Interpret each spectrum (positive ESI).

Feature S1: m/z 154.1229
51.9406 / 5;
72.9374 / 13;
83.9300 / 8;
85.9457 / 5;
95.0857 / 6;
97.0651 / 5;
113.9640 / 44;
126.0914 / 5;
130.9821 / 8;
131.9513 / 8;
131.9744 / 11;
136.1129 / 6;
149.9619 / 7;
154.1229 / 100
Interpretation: Likely inorganic or metal-containing ion. Confidence 0.80. Elutes at 19 s.

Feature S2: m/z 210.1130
80.9481 / 8;
87.0441 / 3;
117.0200 / 2;
138.0278 / 3;
139.1232 / 2;
146.0301 / 3;
151.0392 / 5 (C8H7O3+);
164.1073 / 100 (C10H14NO+);
165.1106 / 9;
181.0108 / 2;
182.8916 / 2;
192.1023 / 5 (C11H14NO2+);
194.1184 / 8;
210.1129 / 76 (precursor)
Interpretation: Likely formula C11H15NO3 ([M+H]+, ion C11H16NO3+). Confidence 0.87. Elutes at 19 s.

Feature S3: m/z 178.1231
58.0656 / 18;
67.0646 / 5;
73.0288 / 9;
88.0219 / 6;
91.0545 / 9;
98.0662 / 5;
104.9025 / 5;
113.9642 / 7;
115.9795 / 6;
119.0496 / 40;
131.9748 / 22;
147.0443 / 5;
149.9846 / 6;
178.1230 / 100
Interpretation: Composition C11H16NO+; not identified further. Elutes at 20 s.

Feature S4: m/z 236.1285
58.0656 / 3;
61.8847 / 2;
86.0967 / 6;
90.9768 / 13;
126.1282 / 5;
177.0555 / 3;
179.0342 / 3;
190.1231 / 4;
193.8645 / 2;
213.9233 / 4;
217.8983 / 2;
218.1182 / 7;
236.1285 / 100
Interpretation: Tentative composition C13H18NO3+. This spectrum alone may not be enough to confirm it. Elutes at 21 s.

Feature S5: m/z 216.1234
59.0497 / 17 (C3H7O+);
71.0497 / 9 (C4H7O+);
80.9481 / 84;
85.9121 / 6;
90.9769 / 29;
101.0600 / 100 (C5H9O2+);
108.0072 / 6;
114.0554 / 7 (C5H8NO2+);
128.9508 / 6;
158.9268 / 7;
159.8595 / 7;
170.1180 / 25 (C9H16NO2+);
184.0974 / 28 (C9H14NO3+);
216.1233 / 98 (precursor)
Interpretation: Tentatively 1-(4-methoxy-4-oxobutyl)pyrrolidine-2-carboxylic acid, COC(=O)CCCN1CCCC1C(=O)O (C10H17NO4, [M+H]+). Confidence 0.63. Elutes at 22 s.
Structure candidates for C10H17NO4 [M+H]+, most likely first: 1-(4-methoxy-4-oxobutyl)pyrrolidine-2-carboxylic acid, COC(=O)CCCN1CCCC1C(=O)O: 63% | not listed: 37%

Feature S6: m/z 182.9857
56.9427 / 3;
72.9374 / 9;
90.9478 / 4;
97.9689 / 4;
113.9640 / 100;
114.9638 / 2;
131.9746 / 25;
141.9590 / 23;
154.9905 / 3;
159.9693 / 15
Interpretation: Likely inorganic or metal-containing ion. Confidence 0.80. Elutes at 24 s.

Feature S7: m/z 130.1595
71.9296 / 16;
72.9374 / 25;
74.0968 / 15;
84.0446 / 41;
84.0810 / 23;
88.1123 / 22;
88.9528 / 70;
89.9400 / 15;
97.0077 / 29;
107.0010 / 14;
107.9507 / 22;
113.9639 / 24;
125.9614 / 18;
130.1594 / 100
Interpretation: Tentative composition C8H20N+. A better scan would help confirm this. Much of the strong signal is not assigned to this ion. Elutes at 24 s.

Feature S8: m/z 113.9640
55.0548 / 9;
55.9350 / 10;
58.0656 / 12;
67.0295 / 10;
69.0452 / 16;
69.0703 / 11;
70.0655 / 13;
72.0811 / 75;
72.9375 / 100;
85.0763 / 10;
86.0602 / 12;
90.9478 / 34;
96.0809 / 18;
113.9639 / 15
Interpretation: Likely iron adduct ion: FeC2H4NO+. A better scan would help confirm this. Confidence 0.95. Elutes at 27 s.

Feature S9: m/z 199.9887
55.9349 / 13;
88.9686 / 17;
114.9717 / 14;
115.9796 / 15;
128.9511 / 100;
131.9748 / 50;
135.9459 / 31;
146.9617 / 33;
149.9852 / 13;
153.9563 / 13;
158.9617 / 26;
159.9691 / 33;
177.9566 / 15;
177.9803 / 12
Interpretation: Likely inorganic or metal-containing ion. Confidence 0.80. Elutes at 29 s.

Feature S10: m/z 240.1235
59.0497 / 20 (C3H7O+);
60.0813 / 20 (C3H10N+);
84.9599 / 14;
94.8760 / 7;
101.0600 / 87 (C5H9O2+);
101.9757 / 6;
102.0633 / 8;
117.8375 / 6;
137.0605 / 15 (C8H9O2+);
177.9793 / 7;
181.0501 / 11 (C9H9O4+);
216.9509 / 9;
222.0772 / 6;
240.1235 / 100 (precursor)
Interpretation: Composition C12H18NO4+; not identified further. A better scan would help confirm this. Confidence 0.98. Elutes at 29 s.

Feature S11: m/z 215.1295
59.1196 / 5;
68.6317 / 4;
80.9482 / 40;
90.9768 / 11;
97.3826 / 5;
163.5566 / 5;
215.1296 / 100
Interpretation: Likely inorganic or metal-containing ion. Confidence 0.80. Elutes at 29 s.

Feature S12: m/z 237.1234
58.0657 / 7 (C3H8N+);
60.0813 / 8 (C3H10N+);
86.0967 / 13 (C5H12N+);
90.9767 / 41;
126.1283 / 14;
135.0442 / 9 (C8H7O2+);
145.9649 / 7;
161.1077 / 7 (C10H13N2+);
164.0708 / 9 (C9H10NO2+);
189.1029 / 14 (C11H13N2O+);
194.1182 / 16 (C11H16NO2+);
199.7608 / 7;
206.1055 / 16 (C11H14N2O2+•);
237.1233 / 100 (precursor)
Interpretation: Tentative composition C12H17N2O3+. Another ion of the same compound would help confirm this. Confidence 0.76. Elutes at 31 s.

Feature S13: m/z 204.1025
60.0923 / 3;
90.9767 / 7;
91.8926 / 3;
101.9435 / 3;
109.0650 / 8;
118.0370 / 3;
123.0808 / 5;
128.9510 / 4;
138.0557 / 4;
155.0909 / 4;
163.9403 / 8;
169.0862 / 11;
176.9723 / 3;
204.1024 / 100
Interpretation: Tentative composition C12H14NO2+. A better scan would help confirm this. Elutes at 31 s.

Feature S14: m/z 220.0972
90.9767 / 1;
119.0495 / 1;
150.0917 / 1;
178.0866 / 3 (C10H12NO2+);
192.1024 / 24 (C11H14NO2+);
193.1059 / 3;
220.0971 / 100 (precursor)
Interpretation: Tentative composition C12H14NO3+. Confidence 0.83. Elutes at 31 s.

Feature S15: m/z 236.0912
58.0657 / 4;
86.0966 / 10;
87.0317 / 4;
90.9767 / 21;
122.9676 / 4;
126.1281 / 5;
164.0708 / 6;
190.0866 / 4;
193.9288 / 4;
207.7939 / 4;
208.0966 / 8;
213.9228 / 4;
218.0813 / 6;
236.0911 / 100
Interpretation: Neutral losses: H2O to 218.0813, CO to 208.0966, CH2O2 to 190.0866. Low-mass fragments fit 86.0966 C5H12N+, 58.0657 C3H8N+. Often a marker: 86.0966 (leucine or isoleucine immonium); isomers are possible. Elutes at 32 s.

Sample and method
Instrument: Q Exactive
Run details: run type: pooled QC
Title: U19 T1000 Serum Untargeted Metabolomics
